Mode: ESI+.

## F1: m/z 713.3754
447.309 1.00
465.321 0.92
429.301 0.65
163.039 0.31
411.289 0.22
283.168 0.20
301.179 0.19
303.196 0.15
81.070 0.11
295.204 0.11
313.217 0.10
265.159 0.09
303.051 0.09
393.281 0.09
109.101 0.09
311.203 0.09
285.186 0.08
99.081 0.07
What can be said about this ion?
Best ion formula, uncertain: C36H57O14+. Retention 5.6 min.
Annotated peaks: 465.321 C27H45O6+ | 447.309 C27H43O5+ | 429.301 C27H41O4+ | 411.289 C27H39O3+ | 313.217 C21H29O2+ | 303.196 C19H27O3+ | 301.179 C19H25O3+ | 265.159 C19H21O+ | 163.039 C9H7O3+ | 109.101 C8H13+ | 99.081 C6H11O+ | 81.070 C6H9+

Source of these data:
Organism or sample type: Dryopteris
Instrument: Orbitrap Fusion
This injection: material: leaf; setting: botanical garden, adult live plants
Project: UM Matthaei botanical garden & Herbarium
